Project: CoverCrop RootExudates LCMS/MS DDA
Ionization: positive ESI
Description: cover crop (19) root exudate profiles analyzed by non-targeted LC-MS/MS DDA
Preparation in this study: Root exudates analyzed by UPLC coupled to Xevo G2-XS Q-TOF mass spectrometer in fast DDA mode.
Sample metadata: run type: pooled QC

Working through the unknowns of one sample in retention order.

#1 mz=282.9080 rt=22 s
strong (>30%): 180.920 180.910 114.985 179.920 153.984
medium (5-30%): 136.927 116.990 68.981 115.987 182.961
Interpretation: Likely inorganic or metal-containing ion.

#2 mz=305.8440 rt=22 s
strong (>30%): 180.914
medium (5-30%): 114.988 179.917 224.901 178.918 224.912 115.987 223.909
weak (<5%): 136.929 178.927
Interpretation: Likely inorganic or metal-containing ion.

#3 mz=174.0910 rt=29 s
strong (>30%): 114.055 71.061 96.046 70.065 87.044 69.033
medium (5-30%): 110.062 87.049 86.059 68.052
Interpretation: Ion formula probably C11H12NO+. The call may need more than this one scan. Much of the strong signal is not assigned to this ion.

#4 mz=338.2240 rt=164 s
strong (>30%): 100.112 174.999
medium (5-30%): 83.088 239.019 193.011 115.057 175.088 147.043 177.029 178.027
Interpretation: Likely Metodesnitazene, CCN(CC)CCn1c(Cc2ccc(OC)cc2)nc2ccccc21 (C21H27N3O, [M+H]+).
Chance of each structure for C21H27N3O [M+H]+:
Metodesnitazene, CCN(CC)CCn1c(Cc2ccc(OC)cc2)nc2ccccc21, p=0.78
not listed, p=0.22
Assigned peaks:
100.112 = C6H14N+ (piece *CCN(CC)CC)
175.088 = C10H11N2O+

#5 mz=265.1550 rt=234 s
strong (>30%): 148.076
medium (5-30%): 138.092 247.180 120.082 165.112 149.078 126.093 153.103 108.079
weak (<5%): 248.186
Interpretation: Ion formula probably C14H21N2O3+.
Assigned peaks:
120.082 = C8H10N+
138.092 = C8H12NO+
148.076 = C9H10NO+
153.103 = C8H13N2O+

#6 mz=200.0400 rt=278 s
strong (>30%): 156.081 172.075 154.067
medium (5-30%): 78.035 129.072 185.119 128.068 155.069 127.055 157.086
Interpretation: Reads as calcium adduct ion (CaC5H12N4S+).

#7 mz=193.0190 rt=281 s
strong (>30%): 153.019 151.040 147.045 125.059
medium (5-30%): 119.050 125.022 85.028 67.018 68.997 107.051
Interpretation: Reads as calcium adduct ion (CaC9H8NNa+).

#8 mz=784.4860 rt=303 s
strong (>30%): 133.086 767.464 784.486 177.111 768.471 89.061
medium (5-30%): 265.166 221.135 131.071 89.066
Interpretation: C34H74NO18+; most likely C34H70O18 as [M+NH4]+. No structure assigned. Likely class: Organooxygen compounds.
Chance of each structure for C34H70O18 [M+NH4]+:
HO-PEG17-OH, OCCOCCOCCOCCOCCOCCOCCOCCOCCOCCOCCOCCOCCOCCOCCOCCOCCO, p=0.30
not listed, p=0.70
Assigned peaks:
89.061 = C4H9O2+
131.071 = C6H11O3+
133.086 = C6H13O3+
177.111 = C8H17O4+
265.166 = C12H25O6+
767.464 = C34H71O18+ (NH3 lost)
784.486 = C34H74NO18+ (precursor)

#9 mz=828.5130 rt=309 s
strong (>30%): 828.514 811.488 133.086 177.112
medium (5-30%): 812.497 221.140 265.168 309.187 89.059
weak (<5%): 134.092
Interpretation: Tentatively OCCOCCOCCOCCOCCOCCOCCOCCOCCOCCOCCOCCOCCOCCOCCOCCOCCOCCO (C36H74O19, [M+NH4]+). Likely class: Organooxygen compounds.
Chance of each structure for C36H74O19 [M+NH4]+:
OCCOCCOCCOCCOCCOCCOCCOCCOCCOCCOCCOCCOCCOCCOCCOCCOCCOCCO, p=0.62
not listed, p=0.38
Assigned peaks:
89.059 = C4H9O2+
133.086 = C6H13O3+
177.112 = C8H17O4+
221.140 = C10H21O5+
309.187 = C21H25O2+
811.488 = C36H75O19+ (NH3 lost)
828.514 = C36H78NO19+ (precursor)

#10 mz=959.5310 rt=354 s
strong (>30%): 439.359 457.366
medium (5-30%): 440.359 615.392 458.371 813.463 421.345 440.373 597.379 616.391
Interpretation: Ion formula probably C48H79O19+. A better scan would help confirm this.
Chance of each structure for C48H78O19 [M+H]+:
CC1OC(OC2C(OC3C(OC4CCC5(C)C(CCC6(C)C5CC=C5C7CC(C)(CO)CC(O)C7(C)CCC56C)C4(C)CO)OC(C(=O)O)C(O)C3O)OC(CO)C(O)C2O)C(O)C(O)C1O, p=0.16
soyasaponin A3, CC1OC(OC2C(OC3C(OC4CCC5(C)C(CCC6(C)C5CC=C5C7CC(C)(C)C(O)C(O)C7(C)CCC56C)C4(C)CO)OC(C(=O)O)C(O)C3O)OC(CO)C(O)C2O)C(O)C(O)C1O, p=0.05
not listed, p=0.79
Assigned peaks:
421.345 = C30H45O+
439.359 = C30H47O2+
457.366 = C30H49O3+
813.463 = C42H69O15+

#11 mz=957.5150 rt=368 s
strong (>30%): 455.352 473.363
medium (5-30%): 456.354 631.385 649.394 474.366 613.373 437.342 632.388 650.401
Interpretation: C48H77O19+; most likely C48H76O19 as [M+H]+. No structure assigned. A better scan would help confirm this.
Assigned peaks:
437.342 = C30H45O2+
455.352 = C30H47O3+
473.363 = C30H49O4+
613.373 = C36H53O8+

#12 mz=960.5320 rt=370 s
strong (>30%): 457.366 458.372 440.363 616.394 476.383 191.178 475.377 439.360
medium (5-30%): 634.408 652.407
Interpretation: Ion formula probably C48H79O19+. What was isolated is the M+1 isotope of that ion.

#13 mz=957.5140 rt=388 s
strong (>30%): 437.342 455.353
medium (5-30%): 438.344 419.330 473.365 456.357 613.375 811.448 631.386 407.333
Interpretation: C48H77O19+; most likely C48H76O19 as [M+H]+. No structure assigned.
Assigned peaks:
419.330 = C30H43O+
437.342 = C30H45O2+
455.353 = C30H47O3+
473.365 = C30H49O4+
811.448 = C42H67O15+

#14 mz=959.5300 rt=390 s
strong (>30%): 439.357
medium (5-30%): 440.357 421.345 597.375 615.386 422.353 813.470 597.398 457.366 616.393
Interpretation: Ion formula probably C48H79O19+. The call may need more than this one scan.
Assigned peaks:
421.345 = C30H45O+
439.357 = C30H47O2+
457.366 = C30H49O3+
597.375 = C36H53O7+
597.398 = C33H57O9+
615.386 = C36H55O8+
813.470 = C42H69O15+

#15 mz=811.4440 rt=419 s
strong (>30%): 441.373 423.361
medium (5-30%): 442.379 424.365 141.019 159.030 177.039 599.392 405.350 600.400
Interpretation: Likely CC1(C)CC(O)C2(C)CCC3(C)C(=CCC4C5(C)CCC(OC6OC(C(=O)O)C(O)C(O)C6OC6OC(C(=O)O)C(O)C(O)C6O)C(C)(CO)C5CCC43C)C2C1 or a close isomer (C42H66O15, [M+H]+).
Chance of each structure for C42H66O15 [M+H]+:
CC1(C)CC(O)C2(C)CCC3(C)C(=CCC4C5(C)CCC(OC6OC(C(=O)O)C(O)C(O)C6OC6OC(C(=O)O)C(O)C(O)C6O)C(C)(CO)C5CCC43C)C2C1, p=0.10
not listed, p=0.90
Assigned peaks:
141.019 = C6H5O4+
159.030 = C6H7O5+
177.039 = C6H9O6+
405.350 = C30H45+
423.361 = C30H47O+
441.373 = C30H49O2+
599.392 = C36H55O7+

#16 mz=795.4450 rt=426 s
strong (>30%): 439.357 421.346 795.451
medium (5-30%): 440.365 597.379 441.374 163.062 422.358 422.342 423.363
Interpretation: Likely CC1(C)CC(=O)C2(C)CCC3(C)C(=CCC4C5(C)CCC(OC6OC(C(=O)O)C(O)C(O)C6OC6OC(CO)C(O)C(O)C6O)C(C)(CO)C5CCC43C)C2C1 or a close isomer (C42H66O14, [M+H]+).
Assigned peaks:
421.346 = C30H45O+
423.363 = C30H47O+
439.357 = C30H47O2+
441.374 = C30H49O2+
795.451 = C42H67O14+ (precursor)

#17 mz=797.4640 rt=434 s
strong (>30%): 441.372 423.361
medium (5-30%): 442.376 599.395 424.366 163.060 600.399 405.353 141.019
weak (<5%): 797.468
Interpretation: Tentatively Soyasaponin III, CC1(C)CC(O)C2(C)CCC3(C)C(=CCC4C5(C)CCC(OC6OC(C(=O)O)C(O)C(O)C6OC6OC(CO)C(O)C(O)C6O)C(C)(CO)C5CCC43C)C2C1 or a related isomer (C42H68O14, [M+H]+). Likely class: Prenol lipids.
Chance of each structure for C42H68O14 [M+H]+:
Soyasaponin III, CC1(C)CC(O)C2(C)CCC3(C)C(=CCC4C5(C)CCC(OC6OC(C(=O)O)C(O)C(O)C6OC6OC(CO)C(O)C(O)C6O)C(C)(CO)C5CCC43C)C2C1, p=0.66
CC1(C)CC2C3=CCC4C5(C)CCC(OC6OC(C(=O)O)C(O)C(O)C6OC6OC(CO)C(O)C(O)C6O)C(C)(CO)C5CCC4(C)C3(C)CCC2(C)CC1O, p=0.07
not listed, p=0.27
Assigned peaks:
141.019 = C6H5O4+
163.060 = C6H11O5+
405.353 = C30H45+
423.361 = C30H47O+
441.372 = C30H49O2+
797.468 = C42H69O14+ (precursor)

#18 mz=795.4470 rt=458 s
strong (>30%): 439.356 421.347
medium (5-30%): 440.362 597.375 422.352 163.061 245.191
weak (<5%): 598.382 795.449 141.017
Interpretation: Likely CC1(C)CC(=O)C2(C)CCC3(C)C(=CCC4C5(C)CCC(OC6OC(C(=O)O)C(O)C(O)C6OC6OC(CO)C(O)C(O)C6O)C(C)(CO)C5CCC43C)C2C1 or a close isomer (C42H66O14, [M+H]+).
Assigned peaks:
163.061 = C6H11O5+
245.191 = C17H25O+
421.347 = C30H45O+
439.356 = C30H47O2+
597.375 = C36H53O7+
795.449 = C42H67O14+ (precursor)

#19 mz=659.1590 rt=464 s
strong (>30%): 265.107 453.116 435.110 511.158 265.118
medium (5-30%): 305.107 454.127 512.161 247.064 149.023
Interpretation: Ion formula probably C29H32NaO16+.
Assigned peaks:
149.023 = C8H5O3+
247.064 = C6H15O10+
265.118 = C16H18NaO2+
305.107 = C9H21O11+

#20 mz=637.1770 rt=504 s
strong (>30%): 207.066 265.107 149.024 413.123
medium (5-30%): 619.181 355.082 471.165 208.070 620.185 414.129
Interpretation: Ion formula probably C29H33O16+.
Assigned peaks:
149.024 = C8H5O3+
207.066 = C11H11O4+
265.107 = C14H17O5+
355.082 = C19H15O7+
413.123 = C22H21O8+
471.165 = C25H27O9+

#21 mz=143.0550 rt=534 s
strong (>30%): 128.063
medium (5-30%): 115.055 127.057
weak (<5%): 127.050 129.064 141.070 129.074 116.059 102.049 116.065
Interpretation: Ion formula probably C4H7N4O2+. Much of the strong signal is not assigned to this ion.

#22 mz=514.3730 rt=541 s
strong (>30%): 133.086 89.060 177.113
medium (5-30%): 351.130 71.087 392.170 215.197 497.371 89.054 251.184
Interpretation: Ion formula probably C28H52NO7+.
Assigned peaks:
71.087 = C5H11+
251.184 = C12H27O5+

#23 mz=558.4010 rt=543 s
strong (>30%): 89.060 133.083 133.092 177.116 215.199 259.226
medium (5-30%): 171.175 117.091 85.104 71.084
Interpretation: Ion formula probably C30H56NO8+.
Assigned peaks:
71.084 = C5H11+
117.091 = C6H13O2+
171.175 = C11H23O+
215.199 = C13H27O2+
259.226 = C15H31O3+

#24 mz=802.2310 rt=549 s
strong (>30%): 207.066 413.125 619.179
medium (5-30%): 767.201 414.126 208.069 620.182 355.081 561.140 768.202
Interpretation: C41H40NO16+; most likely C41H36O16 as [M+NH4]+. No structure assigned. Likely class: Carboxylic acids and derivatives.
Assigned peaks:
207.066 = C11H11O4+
355.081 = C19H15O7+
767.201 = C41H35O15+ (H2O + NH3 lost)

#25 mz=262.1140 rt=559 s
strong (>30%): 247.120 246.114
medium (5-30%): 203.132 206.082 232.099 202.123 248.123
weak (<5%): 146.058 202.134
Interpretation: Reads as calcium adduct ion (CaC10H24NO2S+).

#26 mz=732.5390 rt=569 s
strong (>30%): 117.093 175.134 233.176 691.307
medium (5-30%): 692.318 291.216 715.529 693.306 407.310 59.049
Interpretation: Ion formula probably C36H78NO13+.

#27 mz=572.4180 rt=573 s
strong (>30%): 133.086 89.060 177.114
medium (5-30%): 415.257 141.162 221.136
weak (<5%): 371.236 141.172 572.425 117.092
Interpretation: Ion formula probably C31H58NO8+. A better scan would help confirm this.

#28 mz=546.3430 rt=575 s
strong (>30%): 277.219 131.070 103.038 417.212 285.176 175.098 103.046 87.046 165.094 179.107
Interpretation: Ion formula probably C31H48NO7+.
Assigned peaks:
103.038 = C4H7O3+
131.070 = C6H11O3+
175.098 = C8H15O4+
179.107 = C11H15O2+

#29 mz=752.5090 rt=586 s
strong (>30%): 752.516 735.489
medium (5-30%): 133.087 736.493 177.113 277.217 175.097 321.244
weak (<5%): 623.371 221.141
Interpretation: Tentatively CC(C)(C)CC(C)(C)c1ccc(OCCOCCOCCOCCOCCOCCOCCOCCOCCOCCOCCOCCO)cc1 or a related isomer (C38H70O13, [M+NH4]+).
Chance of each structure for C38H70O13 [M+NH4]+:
CC(C)(C)CC(C)(C)c1ccc(OCCOCCOCCOCCOCCOCCOCCOCCOCCOCCOCCOCCO)cc1, p=0.27
CCCCCCCCc1ccc(OCCOCCOCCOCCOCCOCCOCCOCCOCCOCCOCCOCCO)cc1, p=0.08
not listed, p=0.65
Assigned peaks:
133.087 = C6H13O3+
175.097 = C8H15O4+
177.113 = C8H17O4+
277.217 = C18H29O2+
321.244 = C20H33O3+
735.489 = C38H71O13+ (NH3 lost)
752.516 = C38H74NO13+ (precursor)

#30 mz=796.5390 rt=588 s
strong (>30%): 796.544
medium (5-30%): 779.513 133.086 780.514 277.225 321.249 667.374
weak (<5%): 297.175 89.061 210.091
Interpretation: The ion is C40H78NO14+. A better scan would help confirm this.
Assigned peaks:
89.061 = C4H9O2+
133.086 = C6H13O3+
210.091 = C14H12NO+
779.513 = C40H75O14+ (NH3 lost)
780.514 = C39H74NO14+ (CH4 lost)
796.544 = C40H78NO14+ (precursor)
